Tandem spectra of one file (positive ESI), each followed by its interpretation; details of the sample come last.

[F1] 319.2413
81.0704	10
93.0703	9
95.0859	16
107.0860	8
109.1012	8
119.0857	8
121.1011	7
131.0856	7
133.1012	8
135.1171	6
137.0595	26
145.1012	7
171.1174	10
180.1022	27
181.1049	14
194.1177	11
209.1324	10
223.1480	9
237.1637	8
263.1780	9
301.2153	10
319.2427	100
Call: Ion formula probably C24H31+. Another ion of the same compound would help confirm this. Elutes at 4.5 min.
Peak assignments: 319.2427 precursor; 237.1637 C18H21+; 223.1480 C17H19+; 209.1324 C16H17+; 171.1174 C13H15+; 145.1012 C11H13+; 135.1171 C10H15+; 133.1012 C10H13+; 131.0856 C10H11+; 121.1011 C9H13+; 119.0857 C9H11+; 109.1012 C8H13+; 107.0860 C8H11+; 95.0859 C7H11+; 93.0703 C7H9+; 81.0704 C6H9+

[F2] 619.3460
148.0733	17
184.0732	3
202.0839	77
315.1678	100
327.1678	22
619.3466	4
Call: Likely Stercobilinogen, CCC1C(=O)NC(Cc2[nH]c(Cc3[nH]c(CC4NC(=O)C(C)C4CC)c(C)c3CCC(=O)O)c(CCC(=O)O)c2C)C1C (C33H48N4O6, [M+Na]+). Elutes at 4.5 min.
Possible structures for C33H48N4O6 [M+Na]+ (probability): Stercobilinogen, CCC1C(=O)NC(Cc2[nH]c(Cc3[nH]c(CC4NC(=O)C(C)C4CC)c(C)c3CCC(=O)O)c(CCC(=O)O)c2C)C1C, p=0.77; none of these, p=0.23
Peak assignments: 619.3466 precursor; 202.0839 C10H13NNaO2+; 148.0733 C7H11NNaO+

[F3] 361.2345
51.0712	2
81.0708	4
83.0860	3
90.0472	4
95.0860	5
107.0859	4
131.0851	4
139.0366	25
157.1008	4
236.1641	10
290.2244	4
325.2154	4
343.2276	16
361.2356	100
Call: Ion formula probably C20H34NaO4+. Elutes at 4.5 min.
Peak assignments: 361.2356 precursor; 290.2244 C19H30O2+•; 157.1008 C12H13+; 139.0366 C5H8NaO3+; 131.0851 C10H11+; 107.0859 C8H11+; 95.0860 C7H11+; 90.0472 C7H6+•; 83.0860 C6H11+; 81.0708 C6H9+

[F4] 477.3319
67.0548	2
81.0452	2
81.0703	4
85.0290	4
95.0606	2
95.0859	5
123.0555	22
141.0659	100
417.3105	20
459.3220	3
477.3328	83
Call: Ion formula probably C27H45N2O5+. Elutes at 4.5 min.
Peak assignments: 477.3328 precursor; 417.3105 C25H41N2O3+; 141.0659 C6H9N2O2+; 123.0555 C6H7N2O+; 95.0859 C7H11+; 85.0290 C4H5O2+

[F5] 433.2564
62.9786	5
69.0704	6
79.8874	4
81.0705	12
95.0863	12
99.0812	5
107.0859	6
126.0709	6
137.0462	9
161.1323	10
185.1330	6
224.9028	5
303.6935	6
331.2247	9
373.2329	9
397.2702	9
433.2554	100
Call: Ion C23H38NaO6+, likely [M+Na]+ of C23H38O6; structure open. This scan alone may not settle the call. Elutes at 4.6 min.
Peak assignments: 433.2554 precursor; 331.2247 C19H32NaO3+; 185.1330 C14H17+; 161.1323 C12H17+; 107.0859 C8H11+; 99.0812 C6H11O+; 95.0863 C7H11+; 81.0705 C6H9+; 69.0704 C5H9+

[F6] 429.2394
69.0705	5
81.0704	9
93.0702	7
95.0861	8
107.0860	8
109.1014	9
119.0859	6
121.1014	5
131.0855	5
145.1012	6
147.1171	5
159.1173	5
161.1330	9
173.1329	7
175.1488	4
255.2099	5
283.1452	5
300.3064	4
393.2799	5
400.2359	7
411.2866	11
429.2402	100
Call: Ion formula probably C24H38KO4+. Another ion of the same compound would help confirm this. Elutes at 4.6 min.
Peak assignments: 429.2402 precursor; 283.1452 C17H24KO+; 175.1488 C13H19+; 173.1329 C13H17+; 161.1330 C12H17+; 159.1173 C12H15+; 147.1171 C11H15+; 145.1012 C11H13+; 131.0855 C10H11+; 121.1014 C9H13+; 119.0859 C9H11+; 109.1014 C8H13+; 107.0860 C8H11+; 95.0861 C7H11+; 93.0702 C7H9+; 81.0704 C6H9+; 69.0705 C5H9+

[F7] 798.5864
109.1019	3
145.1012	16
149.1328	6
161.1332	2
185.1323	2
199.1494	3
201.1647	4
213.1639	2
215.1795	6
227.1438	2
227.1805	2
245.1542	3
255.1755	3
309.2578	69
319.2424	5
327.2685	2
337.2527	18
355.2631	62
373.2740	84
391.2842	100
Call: Likely 12-Ketolithocholic acid, CC(CCC(=O)O)C1CCC2C3CCC4CC(O)CCC4(C)C3CC(=O)C12C or a close isomer (C24H38O4, [2M+NH4]+). Class: Steroids and steroid derivatives. Another ion of the same compound would help confirm this. Elutes at 4.6 min.
Peak assignments: 391.2842 C24H39O4+; 373.2740 C24H37O3+; 355.2631 C24H35O2+; 337.2527 C24H33O+; 319.2424 C24H31+; 309.2578 C23H33+; 215.1795 C16H23+; 149.1328 C11H17+; 145.1012 C11H13+

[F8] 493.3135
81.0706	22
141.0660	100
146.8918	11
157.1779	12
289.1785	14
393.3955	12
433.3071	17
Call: Ion formula probably C31H42NO4+. The selected precursor is its M+1 isotope peak. Elutes at 4.7 min.

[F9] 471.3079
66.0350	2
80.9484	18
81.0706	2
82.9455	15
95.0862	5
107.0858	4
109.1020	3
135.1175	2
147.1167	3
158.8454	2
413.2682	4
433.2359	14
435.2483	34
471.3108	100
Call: Ion formula C27H44NaO5+; adduct and structure open. Another ion of the same compound would help confirm this. Elutes at 4.7 min.

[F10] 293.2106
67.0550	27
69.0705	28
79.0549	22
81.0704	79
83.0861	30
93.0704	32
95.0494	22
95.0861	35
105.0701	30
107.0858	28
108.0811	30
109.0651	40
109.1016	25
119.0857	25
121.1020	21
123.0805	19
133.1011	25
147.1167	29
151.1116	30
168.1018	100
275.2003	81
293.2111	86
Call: Ion formula C18H29O3+; adduct and structure open. Elutes at 4.8 min.
Peak assignments: 293.2111 precursor; 275.2003 C18H27O2+; 151.1116 C10H15O+; 147.1167 C11H15+; 133.1011 C10H13+; 123.0805 C8H11O+; 121.1020 C9H13+; 119.0857 C9H11+; 109.1016 C8H13+; 109.0651 C7H9O+; 107.0858 C8H11+; 105.0701 C8H9+; 95.0861 C7H11+; 95.0494 C6H7O+; 93.0704 C7H9+; 83.0861 C6H11+; 81.0704 C6H9+; 79.0549 C6H7+; 69.0705 C5H9+; 67.0550 C5H7+

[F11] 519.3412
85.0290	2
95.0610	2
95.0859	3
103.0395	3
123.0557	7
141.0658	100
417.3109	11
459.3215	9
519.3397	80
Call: By mass alone: 141.0658 C6H9N2O2+, 123.0557 C6H7N2O+. Formula candidates: C29H47N2O6+, score 0.19. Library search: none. Elutes at 4.8 min.

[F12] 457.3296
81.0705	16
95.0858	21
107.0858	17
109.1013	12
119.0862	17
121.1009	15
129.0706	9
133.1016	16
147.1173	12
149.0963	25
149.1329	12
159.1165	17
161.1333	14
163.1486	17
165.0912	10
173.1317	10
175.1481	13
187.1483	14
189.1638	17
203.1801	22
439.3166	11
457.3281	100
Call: By mass alone: 163.1486 C12H19+, 161.1333 C12H17+, 159.1165 C12H15+, 149.1329 C11H17+, 149.0963 C10H13O+, 147.1173 C11H15+, 133.1016 C10H13+, 129.0706 C10H9+, 121.1009 C9H13+, 119.0862 C9H11+, 109.1013 C8H13+, 107.0858 C8H11+, 95.0858 C7H11+, 81.0705 C6H9+. Formula: undetermined. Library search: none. Elutes at 4.8 min.

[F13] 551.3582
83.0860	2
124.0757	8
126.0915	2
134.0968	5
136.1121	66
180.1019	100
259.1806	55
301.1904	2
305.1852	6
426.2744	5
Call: By mass alone: 136.1121 C9H14N+, 124.0757 C7H10NO+. Formula candidates: C32H47N4O4+, score 0.11. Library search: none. Elutes at 4.8 min.

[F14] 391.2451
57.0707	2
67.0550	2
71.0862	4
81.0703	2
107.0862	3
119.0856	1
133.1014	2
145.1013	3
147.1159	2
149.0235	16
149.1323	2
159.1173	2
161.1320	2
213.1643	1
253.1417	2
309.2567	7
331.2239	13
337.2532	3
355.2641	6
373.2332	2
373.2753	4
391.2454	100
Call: Ion C21H36NaO5+, likely [M+Na]+ of C21H36O5; structure open. Elutes at 4.8 min.
Peak assignments: 391.2454 precursor; 331.2239 C19H32NaO3+; 253.1417 C12H22NaO4+; 213.1643 C16H21+; 161.1320 C12H17+; 159.1173 C12H15+; 149.1323 C11H17+; 149.0235 C8H5O3+; 145.1013 C11H13+; 133.1014 C10H13+; 119.0856 C9H11+; 107.0862 C8H11+; 81.0703 C6H9+; 71.0862 C5H11+; 67.0550 C5H7+; 57.0707 C4H9+

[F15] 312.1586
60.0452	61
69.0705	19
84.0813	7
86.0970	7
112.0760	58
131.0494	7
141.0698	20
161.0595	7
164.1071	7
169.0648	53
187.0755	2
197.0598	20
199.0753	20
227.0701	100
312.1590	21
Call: Tentatively Piperettine, O=C(C=CC=CC=Cc1ccc2c(c1)OCO2)N1CCCCC1 (C19H21NO3, [M+H]+). Class: Benzodioxoles. Elutes at 5.0 min.
Possible structures for C19H21NO3 [M+H]+ (probability): Piperettine, O=C(C=CC=CC=Cc1ccc2c(c1)OCO2)N1CCCCC1, p=0.54; none of these, p=0.46
Peak assignments: 312.1590 precursor; 227.0701 C14H11O3+; 199.0753 C13H11O2+; 197.0598 C13H9O2+; 169.0648 C12H9O+; 164.1071 C10H14NO+; 161.0595 C10H9O2+; 141.0698 C11H9+; 131.0494 C9H7O+; 112.0760 C6H10NO+; 86.0970 C5H12N+; 84.0813 C5H10N+; 69.0705 C5H9+; 60.0452 C2H6NO+

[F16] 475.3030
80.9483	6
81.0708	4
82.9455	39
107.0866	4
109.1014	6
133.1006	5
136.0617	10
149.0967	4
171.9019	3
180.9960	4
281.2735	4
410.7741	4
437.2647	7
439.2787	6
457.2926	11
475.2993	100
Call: Precursor loses H2O to 457.2926. By mass alone: 149.0967 C10H13O+, 109.1014 C8H13+. Formula: undetermined. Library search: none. Elutes at 5.0 min.

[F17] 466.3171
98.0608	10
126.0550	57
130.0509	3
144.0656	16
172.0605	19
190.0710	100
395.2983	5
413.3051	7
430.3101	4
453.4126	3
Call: By mass alone: 144.0656 C6H10NO3+, 126.0550 C6H8NO2+, 98.0608 C5H8NO+. Formula candidates: C26H44NO6+, score 0.30. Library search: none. Elutes at 5.0 min.

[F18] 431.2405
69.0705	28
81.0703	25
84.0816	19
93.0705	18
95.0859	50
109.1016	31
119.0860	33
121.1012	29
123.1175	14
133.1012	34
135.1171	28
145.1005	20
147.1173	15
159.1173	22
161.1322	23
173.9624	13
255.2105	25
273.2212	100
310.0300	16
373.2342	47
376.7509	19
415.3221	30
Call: Precursor loses C6H8O6 to 255.2105. By mass alone: 161.1322 C12H17+, 159.1173 C12H15+, 147.1173 C11H15+, 135.1171 C10H15+, 133.1012 C10H13+, 123.1175 C9H15+, 121.1012 C9H13+, 119.0860 C9H11+, 109.1016 C8H13+, 95.0859 C7H11+, 93.0705 C7H9+, 84.0816 C5H10N+, 81.0703 C6H9+, 69.0705 C5H9+. Formula: undetermined. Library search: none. Elutes at 5.0 min.

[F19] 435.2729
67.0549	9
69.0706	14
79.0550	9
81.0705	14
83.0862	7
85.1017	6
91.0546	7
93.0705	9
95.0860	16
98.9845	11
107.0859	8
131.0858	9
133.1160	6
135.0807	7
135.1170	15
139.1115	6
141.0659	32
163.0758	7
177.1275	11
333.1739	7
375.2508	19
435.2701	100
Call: Ion formula probably C23H40NaO6+. This scan alone may not settle the call. Elutes at 5.1 min.
Peak assignments: 435.2701 precursor; 375.2508 C21H36NaO4+; 177.1275 C12H17O+; 163.0758 C10H11O2+; 139.1115 C9H15O+; 135.1170 C10H15+; 135.0807 C9H11O+; 131.0858 C10H11+; 107.0859 C8H11+; 95.0860 C7H11+; 93.0705 C7H9+; 91.0546 C7H7+; 85.1017 C6H13+; 83.0862 C6H11+; 81.0705 C6H9+; 79.0550 C6H7+; 69.0706 C5H9+; 67.0549 C5H7+

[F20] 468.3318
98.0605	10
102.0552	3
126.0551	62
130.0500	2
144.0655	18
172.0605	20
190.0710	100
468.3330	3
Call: By mass alone: 144.0655 C6H10NO3+, 126.0551 C6H8NO2+, 98.0605 C5H8NO+. Formula: undetermined. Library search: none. Elutes at 5.1 min.

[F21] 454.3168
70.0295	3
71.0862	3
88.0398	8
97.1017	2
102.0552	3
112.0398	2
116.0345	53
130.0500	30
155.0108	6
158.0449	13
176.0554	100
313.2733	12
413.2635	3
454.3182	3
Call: By mass alone: 130.0500 C5H8NO3+, 116.0345 C4H6NO3+, 88.0398 C3H6NO2+. Formula: undetermined. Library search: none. Elutes at 5.1 min.

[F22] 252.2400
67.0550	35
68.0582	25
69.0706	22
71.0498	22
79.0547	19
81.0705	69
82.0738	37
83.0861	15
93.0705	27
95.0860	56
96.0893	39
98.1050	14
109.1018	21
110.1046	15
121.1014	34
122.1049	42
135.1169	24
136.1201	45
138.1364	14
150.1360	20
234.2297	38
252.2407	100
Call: Precursor loses H2O to 234.2297. Formula: undetermined. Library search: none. Elutes at 5.3 min.

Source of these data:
Sample origin: Homo sapiens
Instrument: Q Exactive
Sample: treatment: anti-inflammatory diet; clinical group: rheumatoid arthritis; method: C18 reverse phase, ESI positive, Q Exactive; extract: methanol-water (1:1); time: visit T1; material: feces
Project: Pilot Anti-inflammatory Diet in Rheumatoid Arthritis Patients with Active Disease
Keywords: rheumatoid arthritis, diet
